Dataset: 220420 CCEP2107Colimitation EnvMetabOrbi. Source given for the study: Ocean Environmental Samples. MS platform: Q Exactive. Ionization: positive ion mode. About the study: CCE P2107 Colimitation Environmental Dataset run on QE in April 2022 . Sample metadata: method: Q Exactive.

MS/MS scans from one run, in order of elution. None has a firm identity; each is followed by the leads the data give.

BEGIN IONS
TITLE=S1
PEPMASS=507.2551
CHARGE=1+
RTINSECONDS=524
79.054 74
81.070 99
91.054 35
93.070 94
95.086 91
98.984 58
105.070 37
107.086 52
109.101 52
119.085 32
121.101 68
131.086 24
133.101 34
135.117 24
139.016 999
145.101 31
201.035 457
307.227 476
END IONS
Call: Low-mass fragments fit 121.101 C9H13+, 109.101 C8H13+, 107.086 C8H11+, 95.086 C7H11+, 93.070 C7H9+, 81.070 C6H9+, 79.054 C6H7+. No formula scored well. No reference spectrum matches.

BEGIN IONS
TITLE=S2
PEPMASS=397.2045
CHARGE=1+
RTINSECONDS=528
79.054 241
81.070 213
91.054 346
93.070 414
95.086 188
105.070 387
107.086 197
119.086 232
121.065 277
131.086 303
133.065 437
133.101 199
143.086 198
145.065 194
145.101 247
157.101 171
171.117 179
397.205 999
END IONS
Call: Tentative formulas, best first: C21H33O5S+ 0.58; C24H30ClN2O+ 0.28. If right, neutral C21H32O5S, [M+H]+. Under C21H33O5S+: main product ions: 171.117 C13H15+, 157.101 C12H13+, 145.065 C10H9O+, 143.086 C11H11+, 133.065 C9H9O+, 131.086 C10H11+, 121.065 C8H9O+, 119.086 C9H11+, 107.086 C8H11+, 105.070 C8H9+, 95.086 C7H11+, 93.070 C7H9+, 91.054 C7H7+, 81.070 C6H9+, 79.054 C6H7+. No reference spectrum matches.

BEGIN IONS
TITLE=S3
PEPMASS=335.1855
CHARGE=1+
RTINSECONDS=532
107.086 165 C8H11+
109.065 141 C7H9O+
109.101 173 C8H13+
119.085 141 C9H11+
121.101 162 C9H13+
145.101 148
171.117 133 C13H15+
189.128 188 C13H17O+
215.143 133 C15H19O+
257.154 179 C17H21O2+ (C2H6O3 lost)
261.149 133 C16H21O3+ (C3H6O2 lost)
275.059 999
275.164 225 C17H23O3+ (C2H4O2 lost)
303.159 233 C18H23O4+ (CH4O lost)
317.069 257
317.175 254 C19H25O4+ (H2O lost)
318.179 160
335.184 340 C19H27O5+ precursor
END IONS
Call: Ion formula C19H27O5+; adduct and structure open.

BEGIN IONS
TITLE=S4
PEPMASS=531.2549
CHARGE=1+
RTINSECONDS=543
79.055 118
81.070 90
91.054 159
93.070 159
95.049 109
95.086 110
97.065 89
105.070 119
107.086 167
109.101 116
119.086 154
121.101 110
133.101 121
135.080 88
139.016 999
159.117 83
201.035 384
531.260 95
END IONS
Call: Low-mass fragments fit 159.117 C12H15+, 135.080 C9H11O+, 121.101 C9H13+, 119.086 C9H11+, 109.101 C8H13+, 107.086 C8H11+, 105.070 C8H9+, 97.065 C6H9O+, 95.086 C7H11+, 95.049 C6H7O+, 93.070 C7H9+, 91.054 C7H7+, 81.070 C6H9+, 79.055 C6H7+. Often a marker: 91.054 (benzyl or tropylium); isomers are possible. No formula scored well. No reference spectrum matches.

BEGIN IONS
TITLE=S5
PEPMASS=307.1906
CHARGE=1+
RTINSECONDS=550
93.070 382 C7H9+
95.049 382 C6H7O+
107.086 485 C8H11+
109.101 504 C8H13+
133.101 405
135.081 388 C9H11O+
137.096 427 C9H13O+
145.101 416
155.107 507 C9H15O2+
173.096 516 C12H13O+
179.070 486 C10H11O3+
187.112 541 C13H15O+
215.107 885
229.123 425 C15H17O2+ (C3H10O2 lost)
275.128 999
289.180 827 C18H25O3+ (H2O lost)
290.183 420
307.190 924 C18H27O4+ precursor
END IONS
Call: Ion formula C18H27O4+; adduct and structure open.

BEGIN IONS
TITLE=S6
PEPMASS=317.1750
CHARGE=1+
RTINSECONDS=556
95.086 197 C7H11+
107.085 268 C8H11+
119.086 276 C9H11+
133.101 208
135.080 210 C9H11O+
145.101 249
157.101 202 C12H13+
159.117 225 C12H15+
171.117 208 C13H15+
187.112 198 C13H15O+
239.143 205 C17H19O+ (C2H6O3 lost)
243.138 198 C16H19O2+ (C3H6O2 lost)
257.154 431 C17H21O2+ (C2H4O2 lost)
271.169 296 C18H23O2+ (CH2O2 lost)
285.149 226 C18H21O3+ (CH4O lost)
299.164 452 C19H23O3+ (H2O lost)
299.201 318
317.175 999 C19H25O4+ precursor
END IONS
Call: C19H25O4+; most likely C19H24O4 as [M+H]+. No structure assigned.

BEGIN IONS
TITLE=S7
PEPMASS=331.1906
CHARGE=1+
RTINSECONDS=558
81.070 245 C6H9+
95.086 175 C7H11+
98.984 939
105.070 181 C8H9+
107.086 228 C8H11+
109.101 178 C8H13+
119.086 198 C9H11+
133.101 194
135.081 175 C9H11O+
151.075 223 C9H11O2+
157.101 204 C12H13+
171.117 171 C13H15+
193.086 397 C11H13O3+
271.169 333 C18H23O2+ (C2H4O2 lost)
285.185 267 C19H25O2+ (CH2O2 lost)
299.164 201 C19H23O3+ (CH4O lost)
313.180 492 C20H25O3+ (H2O lost)
331.190 999 C20H27O4+ precursor
END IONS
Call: Ion formula C20H27O4+; adduct and structure open.

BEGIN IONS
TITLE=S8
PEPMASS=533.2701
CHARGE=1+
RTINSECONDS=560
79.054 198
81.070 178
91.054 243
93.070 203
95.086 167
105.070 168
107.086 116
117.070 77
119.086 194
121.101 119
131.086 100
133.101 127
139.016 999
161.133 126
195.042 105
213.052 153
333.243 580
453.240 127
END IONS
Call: Low-mass fragments fit 161.133 C12H17+, 131.086 C10H11+, 121.101 C9H13+, 119.086 C9H11+, 117.070 C9H9+, 107.086 C8H11+, 105.070 C8H9+, 95.086 C7H11+, 93.070 C7H9+, 91.054 C7H7+, 81.070 C6H9+, 79.054 C6H7+. Often a marker: 91.054 (benzyl or tropylium); isomers are possible. Tentative formulas, best first: C26H46O7PS+ 0.10. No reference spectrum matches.

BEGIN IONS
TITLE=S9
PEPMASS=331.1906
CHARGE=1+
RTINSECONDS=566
81.070 184 C6H9+
93.070 192 C7H9+
107.086 235 C8H11+
109.101 286 C8H13+
119.086 201 C9H11+
123.117 220 C9H15+
133.101 218
135.080 177 C9H11O+
151.076 208 C9H11O2+
151.112 300 C10H15O+
157.101 207 C12H13+
171.117 174 C13H15+
175.016 366
271.170 221 C18H23O2+ (C2H4O2 lost)
285.184 259
313.181 440
314.182 194
331.189 999 C20H27O4+ precursor
END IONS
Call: Ion formula C20H27O4+; adduct and structure open.

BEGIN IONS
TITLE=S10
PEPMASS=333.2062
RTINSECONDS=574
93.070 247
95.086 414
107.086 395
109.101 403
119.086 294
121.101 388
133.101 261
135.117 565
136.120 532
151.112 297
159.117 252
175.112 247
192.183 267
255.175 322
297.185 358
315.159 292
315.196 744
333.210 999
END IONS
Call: Losses from the precursor: H2O to 315.196, 2 H2O to 297.185. Low-mass fragments fit 159.117 C12H15+, 151.112 C10H15O+, 135.117 C10H15+, 121.101 C9H13+, 119.086 C9H11+, 109.101 C8H13+, 107.086 C8H11+, 95.086 C7H11+, 93.070 C7H9+. No formula scored well. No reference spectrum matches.

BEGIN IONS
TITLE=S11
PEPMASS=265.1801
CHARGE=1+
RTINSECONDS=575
121.028 98 C7H5O2+
121.101 74 C9H13+
135.081 70 C9H11O+
145.101 97
149.060 818 C9H9O2+
149.096 70 C10H13O+
173.097 80
177.091 145 C11H13O2+ (C5H12O lost)
187.112 72 C13H15O+ (C3H10O2 lost)
191.107 71 C12H15O2+ (C4H10O lost)
205.123 943 C13H17O2+ (C3H8O lost)
205.156 76
219.175 406 C15H23O+ (CH2O2 lost)
229.159 93 C16H21O+ (2 H2O lost)
233.118 999
233.153 207
247.170 466 C16H23O2+ (H2O lost)
265.181 185 C16H25O3+ precursor
END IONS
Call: C16H25O3+; most likely C16H24O3 as [M+H]+. No structure assigned.

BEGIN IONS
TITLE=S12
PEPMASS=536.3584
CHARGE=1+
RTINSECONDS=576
81.070 119 C6H9+
83.049 100 C5H7O+
93.070 125 C7H9+
95.049 109 C6H7O+
95.086 124 C7H11+
104.107 999 C5H14NO+
107.086 137 C8H11+
111.044 205 C6H7O2+
119.086 119 C9H11+
121.101 108 C9H13+
132.102 158 C6H14NO2+
133.101 119
135.081 207 C9H11O+
139.016 168
143.070 106 C7H11O3+
147.117 99 C11H15+
359.170 307
536.358 667 C30H50NO7+ precursor
END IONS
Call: Likely LDGCC 20:5, CCC=CCC=CCC=CCC=CCC=CCCCC(=O)OCC(O)COC(OCC[N+](C)(C)C)C(=O)[O-] or a close isomer (C30H49NO7, [M+H]+).
Chance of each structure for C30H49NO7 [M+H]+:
- 22% LDGCC 20:5, CCC=CCC=CCC=CCC=CCC=CCCCC(=O)OCC(O)COC(OCC[N+](C)(C)C)C(=O)[O-]
- 78% not listed

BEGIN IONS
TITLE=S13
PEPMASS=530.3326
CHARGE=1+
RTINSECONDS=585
81.070 255 C6H9+
93.070 235 C7H9+
95.049 229 C6H7O+
95.086 369 C7H11+
105.070 220 C8H9+
107.086 341 C8H11+
109.065 205 C7H9O+
109.101 270 C8H13+
119.086 256 C9H11+
121.101 278 C9H13+
131.086 221 C10H11+
133.101 298
135.081 236 C9H11O+
145.101 260
147.117 218 C11H15+
157.101 202 C12H13+
161.133 200 C12H17+
313.274 999 C19H37O3+
END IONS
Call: C27H48NO9+; most likely C27H44O9 as [M+NH4]+. No structure assigned. This scan alone may not settle the call.

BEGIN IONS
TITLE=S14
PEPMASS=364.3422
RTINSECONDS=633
81.070 51 C6H9+
89.060 57
95.086 38
98.097 413
109.101 48 C8H13+
116.107 227
126.091 63
127.112 46 C8H15O+
133.101 40
144.102 999
147.117 52 C11H15+
151.097 70 C6H15O4+
159.117 39
241.216 110
261.185 73
336.290 37
346.275 90
347.257 35
END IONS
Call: Ion formula probably C20H46NO4+. This scan alone may not settle the call.

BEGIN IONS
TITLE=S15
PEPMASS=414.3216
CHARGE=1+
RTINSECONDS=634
85.101 200 C6H13+
89.060 481
91.054 26
93.070 99 C7H9+
95.049 28
121.065 740 C8H9O+
133.086 243
147.081 60 C10H11O+
165.091 446 C10H13O2+
177.112 63
183.102 46 C10H15O3+
209.117 120 C12H17O3+
227.128 29
247.206 53
271.154 999 C14H23O5+
291.232 51
397.295 70 C23H41O5+ (NH3 lost)
END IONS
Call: C23H44NO5+; most likely C23H40O5 as [M+NH4]+. No structure assigned.
Chance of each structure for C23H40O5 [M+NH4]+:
- 30% CCCCCCC(C)(C)c1ccc(OCCOCCOCCOCCO)cc1
- 70% not listed

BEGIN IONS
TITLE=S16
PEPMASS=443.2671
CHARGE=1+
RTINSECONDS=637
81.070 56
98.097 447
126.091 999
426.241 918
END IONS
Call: Losses from the precursor: NH3 to 426.241. Tentative formulas, best first: C27H36N2NaO2+ 0.59; C23H40ClN2O4+ 0.09. If right, neutral C27H36N2O2, [M+Na]+. Under C27H36N2NaO2+: peaks explained: 426.241 C27H33NNaO2+, 126.091 C7H12NO+, 98.097 C6H12N+, 81.070 C6H9+. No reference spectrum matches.

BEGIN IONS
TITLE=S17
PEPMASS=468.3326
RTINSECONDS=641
87.044 20
89.060 999
133.086 706
143.070 58 C7H11O3+
177.112 201
195.123 51 C8H19O5+
239.149 49 C10H23O6+
283.175 732
433.295 45 C26H41O5+ (H2O + NH3 lost)
END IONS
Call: Ion formula probably C26H46NO6+.

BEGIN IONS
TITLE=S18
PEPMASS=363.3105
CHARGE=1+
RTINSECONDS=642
85.101 57 C6H13+
89.060 999
95.086 34
107.070 52 C4H11O3+
107.086 41 C8H11+
109.101 42 C8H13+
133.086 467
151.097 89 C6H15O4+
159.117 29
177.113 73
195.123 584 C8H19O5+
207.117 31
221.133 59
239.145 42
249.127 45
253.122 41
281.154 127
348.055 80
END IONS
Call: [M+H]+ of C20H42O5; a weak lead is 3,6,9,12-Tetraoxatetracosan-1-ol, CCCCCCCCCCCCOCCOCCOCCOCCO or something close to it. Class: Organooxygen compounds.
Chance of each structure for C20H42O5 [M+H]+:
- 29% 3,6,9,12-Tetraoxatetracosan-1-ol, CCCCCCCCCCCCOCCOCCOCCOCCO
- 3% 2-[2-[2-[2-(3-methylundecoxy)ethoxy]ethoxy]ethoxy]ethanol, CCCCCCCCC(C)CCOCCOCCOCCOCCO
- 68% not listed

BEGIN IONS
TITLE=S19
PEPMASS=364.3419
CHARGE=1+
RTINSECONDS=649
85.102 56 C6H13+
87.044 632 C4H7O2+
89.060 365
103.039 999 C4H7O3+
107.070 365 C4H11O3+
109.101 53 C8H13+
119.070 389 C5H11O3+
125.096 78 C8H13O+
139.111 55 C9H15O+
147.065 317
151.097 130 C6H15O4+
165.076 340
208.121 78
222.136 81
250.132 88
251.046 84
252.050 182
349.059 113
END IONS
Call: C20H46NO4+; most likely C20H42O4 as [M+NH4]+. No structure assigned. This scan alone may not settle the call.

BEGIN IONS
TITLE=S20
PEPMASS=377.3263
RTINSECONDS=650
81.070 215 C6H9+
83.049 137 C5H7O+
85.101 251 C6H13+
89.060 999
95.086 136 C7H11+
105.070 242 C8H9+
107.086 282 C8H11+
109.101 194 C8H13+
111.044 141 C6H7O2+
119.086 281 C9H11+
121.101 191 C9H13+
123.081 281 C8H11O+
133.086 462
133.101 231
145.101 143
147.117 173 C11H15+
159.117 199 C12H15+
195.123 561 C8H19O5+
END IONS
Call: Ion formula probably C21H45O5+.
Chance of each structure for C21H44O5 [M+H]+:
- 20% 2-[2-[2-(2-tridecoxyethoxy)ethoxy]ethoxy]ethanol, CCCCCCCCCCCCCOCCOCCOCCOCCO
- 6% 2-[2-[2-(2-tridecan-7-yloxyethoxy)ethoxy]ethoxy]ethanol, CCCCCCC(CCCCCC)OCCOCCOCCOCCO
- 5% 2-[2-[2-(2-tridecan-5-yloxyethoxy)ethoxy]ethoxy]ethanol, CCCCCCCCC(CCCC)OCCOCCOCCOCCO
- 4% 2-[2-[2-(2-tridecan-6-yloxyethoxy)ethoxy]ethoxy]ethanol, CCCCCCCC(CCCCC)OCCOCCOCCOCCO
- 4% CC(C)CCCCOCCOCCOCCOCCOCCCC(C)C
- 61% not listed

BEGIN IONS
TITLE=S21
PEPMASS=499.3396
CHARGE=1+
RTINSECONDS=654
75.026 26
89.060 245 C4H9O2+
95.085 35
98.984 145 H4O4P+
105.070 38
107.086 41 C8H11+
109.065 30
111.117 33
121.101 39
131.107 999 C7H15O2+
135.117 32
139.016 61 C3H8O4P+
145.123 133 C8H17O2+
191.143 32
229.084 140 C7H18O6P+
243.102 45
369.240 160 C17H38O6P+
END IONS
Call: Ion formula probably C24H52O8P+.

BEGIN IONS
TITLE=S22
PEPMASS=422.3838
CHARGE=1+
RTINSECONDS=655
81.070 34
87.044 72 C4H7O2+
89.060 486
95.086 27
107.070 40
109.101 76 C8H13+
127.112 116 C8H15O+
133.086 272
149.023 73
151.097 40 C6H15O4+
177.112 76
195.123 999 C8H19O5+
255.232 811
277.217 92
294.244 56
309.242 41
377.326 47 C21H45O5+ (C2H7N lost)
422.384 38 C23H52NO5+ precursor
END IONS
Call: [M+NH4]+ of C23H48O5; a weak lead is 2-[2-[2-(2-pentadecoxyethoxy)ethoxy]ethoxy]ethanol, CCCCCCCCCCCCCCCOCCOCCOCCOCCO or something close to it.
Chance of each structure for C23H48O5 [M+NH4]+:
- 53% 2-[2-[2-(2-pentadecoxyethoxy)ethoxy]ethoxy]ethanol, CCCCCCCCCCCCCCCOCCOCCOCCOCCO
- 5% CC(C)CCCC(C)CCCC(C)CCOCCOCCOCCOCCO
- 42% not listed

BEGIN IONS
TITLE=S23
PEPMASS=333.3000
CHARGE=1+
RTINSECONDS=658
85.101 235 C6H13+
89.060 999
93.070 25
95.085 34
104.969 23
105.071 23
107.070 40 C4H11O3+
117.091 41 C6H13O2+
119.086 22
133.086 146
133.101 40
145.102 26
151.097 578 C6H15O4+
171.117 29
195.117 23
214.021 21
300.187 22
301.216 35
END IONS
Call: [M+H]+ of C19H40O4; a weak lead is 2-[2-(2-tridecoxyethoxy)ethoxy]ethanol, CCCCCCCCCCCCCOCCOCCOCCO or something close to it. Class: Organooxygen compounds.
Chance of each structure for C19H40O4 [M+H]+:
- 60% 2-[2-(2-tridecoxyethoxy)ethoxy]ethanol, CCCCCCCCCCCCCOCCOCCOCCO
- 4% 2-[2-[2-(11-methyldodecoxy)ethoxy]ethoxy]ethanol, CC(C)CCCCCCCCCCOCCOCCOCCO
- 36% not listed

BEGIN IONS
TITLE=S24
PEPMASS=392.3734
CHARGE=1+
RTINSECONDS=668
85.101 99 C6H13+
87.044 125 C4H7O2+
89.060 754
101.060 56 C5H9O2+
109.101 68 C8H13+
133.086 163
149.024 869
150.027 420
151.097 999 C6H15O4+
167.034 84
195.123 83
196.127 55
225.127 56
233.800 54
END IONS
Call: Likely 2-[2-(2-hexadecoxyethoxy)ethoxy]ethanol, CCCCCCCCCCCCCCCCOCCOCCOCCO or a close isomer (C22H46O4, [M+NH4]+).
Chance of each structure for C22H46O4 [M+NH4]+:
- 72% 2-[2-(2-hexadecoxyethoxy)ethoxy]ethanol, CCCCCCCCCCCCCCCCOCCOCCOCCO
- 28% not listed

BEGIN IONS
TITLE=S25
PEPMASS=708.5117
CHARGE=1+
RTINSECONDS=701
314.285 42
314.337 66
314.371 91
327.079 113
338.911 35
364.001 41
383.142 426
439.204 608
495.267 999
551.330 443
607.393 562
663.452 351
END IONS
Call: Tentative formulas, best first: C44H71NO4P+ 0.23. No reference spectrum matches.
